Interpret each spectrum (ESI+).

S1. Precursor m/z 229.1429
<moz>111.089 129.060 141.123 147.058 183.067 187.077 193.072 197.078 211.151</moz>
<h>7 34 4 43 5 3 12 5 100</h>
Composition C12H21O4+; not identified further. A better scan would help confirm this. Much of the strong signal is not assigned to this ion. RT = 9.1 min

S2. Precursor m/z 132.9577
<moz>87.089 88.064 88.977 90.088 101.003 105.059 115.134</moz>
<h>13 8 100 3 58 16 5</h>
Reads as inorganic or metal-containing ion. RT = 9.1 min

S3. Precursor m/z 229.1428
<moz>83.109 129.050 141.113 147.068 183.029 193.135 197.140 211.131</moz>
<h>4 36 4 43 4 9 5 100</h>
Losses from the precursor: H2O to 211.131. Tentative composition C12H21O4+. A better scan would help confirm this. RT = 9.1 min

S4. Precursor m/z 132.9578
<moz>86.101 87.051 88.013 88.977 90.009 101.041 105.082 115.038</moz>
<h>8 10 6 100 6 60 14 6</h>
Reads as inorganic or metal-containing ion. A better scan would help confirm this. RT = 9.1 min

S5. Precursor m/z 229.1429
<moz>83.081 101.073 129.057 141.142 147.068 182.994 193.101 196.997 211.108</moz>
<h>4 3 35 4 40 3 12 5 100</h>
Tentative composition C12H21O4+. A better scan would help confirm this. Much of the strong signal is not assigned to this ion. RT = 9.1 min

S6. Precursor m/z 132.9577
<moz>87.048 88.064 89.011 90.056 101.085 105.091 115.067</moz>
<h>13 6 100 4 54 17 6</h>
Reads as inorganic or metal-containing ion. A better scan would help confirm this. RT = 9.1 min

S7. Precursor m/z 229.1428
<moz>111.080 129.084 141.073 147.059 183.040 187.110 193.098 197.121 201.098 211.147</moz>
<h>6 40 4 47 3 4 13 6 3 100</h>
Tentative composition C12H21O4+. A better scan would help confirm this. Much of the strong signal is not assigned to this ion. RT = 9.1 min

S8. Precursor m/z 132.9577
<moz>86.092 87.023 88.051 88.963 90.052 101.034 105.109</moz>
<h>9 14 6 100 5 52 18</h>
Reads as inorganic or metal-containing ion. A better scan would help confirm this. RT = 9.1 min

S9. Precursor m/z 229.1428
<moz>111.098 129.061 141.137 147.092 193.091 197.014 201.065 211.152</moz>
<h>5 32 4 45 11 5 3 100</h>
Tentative composition C12H21O4+. A better scan would help confirm this. Much of the strong signal is not assigned to this ion. RT = 9.1 min

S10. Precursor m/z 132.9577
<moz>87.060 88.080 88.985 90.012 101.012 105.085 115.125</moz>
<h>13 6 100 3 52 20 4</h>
Reads as inorganic or metal-containing ion. A better scan would help confirm this. RT = 9.1 min

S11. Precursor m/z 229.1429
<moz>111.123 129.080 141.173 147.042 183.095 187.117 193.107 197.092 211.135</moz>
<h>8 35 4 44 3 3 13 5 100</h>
Tentative composition C12H21O4+. A better scan would help confirm this. RT = 9.2 min

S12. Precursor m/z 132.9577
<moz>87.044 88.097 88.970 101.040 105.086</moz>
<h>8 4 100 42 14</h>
Reads as inorganic or metal-containing ion. A better scan would help confirm this. RT = 9.2 min

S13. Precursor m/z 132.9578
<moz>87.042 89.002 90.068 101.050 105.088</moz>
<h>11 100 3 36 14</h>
Reads as inorganic or metal-containing ion. A better scan would help confirm this. RT = 9.2 min

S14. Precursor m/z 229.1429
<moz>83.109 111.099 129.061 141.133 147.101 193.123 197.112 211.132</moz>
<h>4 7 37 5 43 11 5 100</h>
Losses from the precursor: H2O to 211.132, 2 H2O to 193.123. Peaks explained: 211.132 C12H19O3+, 193.123 C12H17O2+, 147.101 C7H15O3+. Tentative composition C12H21O4+. RT = 9.2 min

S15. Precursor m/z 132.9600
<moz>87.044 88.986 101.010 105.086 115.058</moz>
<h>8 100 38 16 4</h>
Reads as inorganic or metal-containing ion. A better scan would help confirm this. RT = 9.2 min

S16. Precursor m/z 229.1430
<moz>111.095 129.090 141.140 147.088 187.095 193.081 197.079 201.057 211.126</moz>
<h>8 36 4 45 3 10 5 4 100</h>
Tentative composition C12H21O4+. A better scan would help confirm this. Much of the strong signal is not assigned to this ion. RT = 9.2 min

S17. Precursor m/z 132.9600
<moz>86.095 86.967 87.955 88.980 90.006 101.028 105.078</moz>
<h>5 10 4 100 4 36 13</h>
Reads as inorganic or metal-containing ion. A better scan would help confirm this. RT = 9.2 min

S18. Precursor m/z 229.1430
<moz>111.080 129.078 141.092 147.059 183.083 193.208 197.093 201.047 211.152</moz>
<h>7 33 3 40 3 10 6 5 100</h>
Tentative composition C12H21O4+. A better scan would help confirm this. Much of the strong signal is not assigned to this ion. RT = 9.2 min

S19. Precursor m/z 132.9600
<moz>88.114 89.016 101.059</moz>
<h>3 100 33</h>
Reads as inorganic or metal-containing ion. A better scan would help confirm this. RT = 9.2 min

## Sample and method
Source: Homo sapiens
Mass spectrometer: LTQ Orbitrap Velos (Thermo Scientific)
Material: maternal plasma
Dataset: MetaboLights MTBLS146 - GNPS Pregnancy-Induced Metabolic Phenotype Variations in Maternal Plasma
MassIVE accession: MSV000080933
